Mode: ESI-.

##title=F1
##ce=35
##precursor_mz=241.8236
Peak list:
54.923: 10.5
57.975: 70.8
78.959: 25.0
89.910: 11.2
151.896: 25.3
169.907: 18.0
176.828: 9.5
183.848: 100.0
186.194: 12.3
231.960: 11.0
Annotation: Likely inorganic or metal-containing ion. (p = 0.65). Observed at 0.9 min.

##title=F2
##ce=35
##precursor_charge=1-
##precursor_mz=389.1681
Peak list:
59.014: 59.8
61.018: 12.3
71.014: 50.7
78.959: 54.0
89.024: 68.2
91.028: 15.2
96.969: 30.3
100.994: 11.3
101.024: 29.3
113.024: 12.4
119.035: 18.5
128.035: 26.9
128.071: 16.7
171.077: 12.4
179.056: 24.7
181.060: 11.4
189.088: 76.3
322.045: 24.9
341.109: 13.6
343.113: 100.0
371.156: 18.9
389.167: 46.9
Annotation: Ion C15H25N4O8-, likely [M-H]- of C15H26N4O8; structure open. (p = 0.97). Observed at 0.8 min.
Peak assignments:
  389.167 C15H25N4O8- (precursor)
  371.156 C15H23N4O7- (H2O lost)
  341.109 C13H17N4O7- (C2H8O lost)
  189.088 C7H13N2O4-
  179.056 C6H11O6-
  171.077 C7H11N2O3-
  128.071 C6H10NO2-
  128.035 C5H6NO3-
  119.035 C4H7O4-
  113.024 C5H5O3-
  101.024 C4H5O3-
  89.024 C3H5O3-
  71.014 C3H3O2-
  59.014 C2H3O2-
Ranked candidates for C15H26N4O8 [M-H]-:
  alanyl-gamma-glutamyl-meso-diaminopimelic acid, CC(N)C(=O)NC(CCC(=O)NC(CCCC(N)C(=O)O)C(=O)O)C(=O)O, p=45%
  CC(N)C(=O)NC(CCC(=O)O)C(=O)NC(CCCC(N)C(=O)O)C(=O)O, p=22%
  other, p=33%

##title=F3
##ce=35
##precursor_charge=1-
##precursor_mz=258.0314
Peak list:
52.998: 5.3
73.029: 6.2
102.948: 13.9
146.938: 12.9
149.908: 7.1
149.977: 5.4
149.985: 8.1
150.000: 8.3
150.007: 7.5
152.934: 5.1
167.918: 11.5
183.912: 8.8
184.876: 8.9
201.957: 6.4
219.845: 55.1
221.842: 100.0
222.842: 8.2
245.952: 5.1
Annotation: Likely inorganic or metal-containing ion. (p = 0.80) The spectrum may be mixed. Observed at 2.3 min.

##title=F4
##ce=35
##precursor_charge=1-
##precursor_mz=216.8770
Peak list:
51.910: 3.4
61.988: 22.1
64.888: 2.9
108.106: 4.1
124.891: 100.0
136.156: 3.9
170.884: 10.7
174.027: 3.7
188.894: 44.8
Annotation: Likely inorganic or metal-containing ion. (p = 0.80). Observed at 0.1 min.

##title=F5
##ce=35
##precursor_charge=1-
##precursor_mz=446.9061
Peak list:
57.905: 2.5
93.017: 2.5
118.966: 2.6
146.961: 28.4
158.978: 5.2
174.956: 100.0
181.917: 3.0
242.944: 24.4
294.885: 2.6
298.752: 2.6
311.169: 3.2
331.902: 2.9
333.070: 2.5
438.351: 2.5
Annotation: Likely inorganic or metal-containing ion. (p = 0.80). Observed at 12.2 min.

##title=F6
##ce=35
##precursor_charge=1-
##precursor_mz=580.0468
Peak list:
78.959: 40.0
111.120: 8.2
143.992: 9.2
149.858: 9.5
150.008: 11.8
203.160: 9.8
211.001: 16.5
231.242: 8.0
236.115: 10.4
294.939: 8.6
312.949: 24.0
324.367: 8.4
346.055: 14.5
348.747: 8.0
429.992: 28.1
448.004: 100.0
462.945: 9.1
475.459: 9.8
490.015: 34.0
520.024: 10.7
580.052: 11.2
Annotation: [M+Na-2H]- of C15H23N5O14P2; a weak lead is Adenosine 5'-diphosphoribose, Nc1ncnc2c1ncn2C1OC(COP(=O)(O)OP(=O)(O)OCC2OC(O)C(O)C2O)C(O)C1O or something close to it. Likely class: Purine nucleotides. Another ion of the same compound would help confirm this. (p = 0.51). Observed at 0.9 min.
Peak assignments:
  580.052 C15H21N5NaO14P2- (precursor)
  520.024 C13H17N5NaO12P2- (C2H4O2 lost)
  448.004 C10H13N5NaO10P2-
  294.939 C5H6NaO9P2-
  236.115 C10H14N5O2-
  143.992 C2H3NNaO5-
  78.959 O3P-

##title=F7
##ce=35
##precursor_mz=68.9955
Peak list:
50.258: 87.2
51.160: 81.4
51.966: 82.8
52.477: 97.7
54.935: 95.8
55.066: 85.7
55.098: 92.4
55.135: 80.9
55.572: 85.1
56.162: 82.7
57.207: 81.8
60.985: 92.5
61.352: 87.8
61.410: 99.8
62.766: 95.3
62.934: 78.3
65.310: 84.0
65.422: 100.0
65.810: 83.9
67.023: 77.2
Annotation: Likely inorganic or metal-containing ion. (p = 0.65). Observed at 11.1 min.

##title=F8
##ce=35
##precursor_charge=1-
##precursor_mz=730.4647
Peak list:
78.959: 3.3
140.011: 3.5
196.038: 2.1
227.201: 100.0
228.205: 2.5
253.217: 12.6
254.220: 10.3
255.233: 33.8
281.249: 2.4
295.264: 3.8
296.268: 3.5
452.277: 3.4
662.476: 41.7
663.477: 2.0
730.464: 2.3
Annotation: Probably PE 30:0, C35H70NO8P, as [M-H+HCOONa]-. Another ion of the same compound would help confirm this. (p = 0.71). Observed at 11.2 min.
Peak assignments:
  730.464 C36H70NNaO10P- (precursor)
  662.476 C35H69NO8P- (CHNaO2 lost)
  255.233 C16H31O2-
  253.217 C16H29O2-
  227.201 C14H27O2-

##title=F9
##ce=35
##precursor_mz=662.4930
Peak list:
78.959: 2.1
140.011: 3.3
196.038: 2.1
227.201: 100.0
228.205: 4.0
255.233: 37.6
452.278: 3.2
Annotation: Formula candidates: C39H69NO5P- (81% of fragment height). Observed at 11.0 min.

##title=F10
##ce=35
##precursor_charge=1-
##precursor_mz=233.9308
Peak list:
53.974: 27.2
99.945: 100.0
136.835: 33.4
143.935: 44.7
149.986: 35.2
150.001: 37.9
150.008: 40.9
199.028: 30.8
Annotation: Likely inorganic or metal-containing ion. (p = 0.65). Observed at 3.6 min.

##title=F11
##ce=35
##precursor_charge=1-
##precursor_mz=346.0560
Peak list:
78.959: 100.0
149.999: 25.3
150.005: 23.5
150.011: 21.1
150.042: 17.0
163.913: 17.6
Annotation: [M-H]- of C10H14N5O7P; a weak lead is 2'-Deoxyguanosine 5'-monophosphate, Nc1nc(O)c2ncn(C3CC(O)C(COP(=O)(O)O)O3)c2n1 or something close to it. (p = 0.53). Observed at 2.5 min.
Peak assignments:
  150.042 C5H4N5O-
  78.959 O3P-
Ranked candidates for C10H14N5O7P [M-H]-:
  2'-Deoxyguanosine 5'-monophosphate, Nc1nc(O)c2ncn(C3CC(O)C(COP(=O)(O)O)O3)c2n1, p=47%
  8-hydroxy-dAMP, Nc1ncnc2c1nc(O)n2C1CC(O)C(COP(=O)(O)O)O1, p=4%
  other, p=49%

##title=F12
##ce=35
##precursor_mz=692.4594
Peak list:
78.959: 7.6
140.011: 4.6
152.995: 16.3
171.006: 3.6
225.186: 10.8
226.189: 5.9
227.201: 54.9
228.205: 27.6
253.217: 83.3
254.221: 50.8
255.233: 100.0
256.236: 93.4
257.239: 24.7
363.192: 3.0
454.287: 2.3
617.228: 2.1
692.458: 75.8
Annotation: Composition C36H68O10P-; not identified further. Likely class: Glycerophospholipids. What was isolated is the M+1 isotope of that ion. (p = 0.97). Observed at 11.3 min.

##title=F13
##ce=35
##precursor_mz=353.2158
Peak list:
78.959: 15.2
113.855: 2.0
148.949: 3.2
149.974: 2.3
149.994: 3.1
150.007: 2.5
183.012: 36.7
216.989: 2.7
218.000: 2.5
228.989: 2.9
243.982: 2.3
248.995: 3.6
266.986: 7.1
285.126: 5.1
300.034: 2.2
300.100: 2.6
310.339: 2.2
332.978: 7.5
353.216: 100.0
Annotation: Ion C20H33O3S-, likely [M-H]- of C20H34O3S; structure open. Likely class: Benzene and substituted derivatives. This scan alone may not settle the call. (p = 0.90) The spectrum may be mixed. Observed at 9.6 min.
Peak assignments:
  353.216 C20H33O3S- (precursor)
  183.012 C8H7O3S-
Ranked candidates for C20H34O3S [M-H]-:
  4-tetradecan-2-ylbenzenesulfonic acid, CCCCCCCCCCCCC(C)c1ccc(S(=O)(=O)O)cc1, p=15%
  4-tetradecan-3-ylbenzenesulfonic acid, CCCCCCCCCCCC(CC)c1ccc(S(=O)(=O)O)cc1, p=6%
  4-tetradecan-6-ylbenzenesulfonic acid, CCCCCCCCC(CCCCC)c1ccc(S(=O)(=O)O)cc1, p=6%
  4-tetradecan-4-ylbenzenesulfonic acid, CCCCCCCCCCC(CCC)c1ccc(S(=O)(=O)O)cc1, p=3%
  4-tetradecylbenzenesulfonic acid, CCCCCCCCCCCCCCc1ccc(S(=O)(=O)O)cc1, p=3%
  other, p=67%

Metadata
Species: Vibrio cholerae
Mass spectrometer: Thermo Fusion Orbitrap
This injection: method: rp neg; strain: N16961 background; material: bacterial cells; sample source: Bacterial origin; factor: mutanat
Study: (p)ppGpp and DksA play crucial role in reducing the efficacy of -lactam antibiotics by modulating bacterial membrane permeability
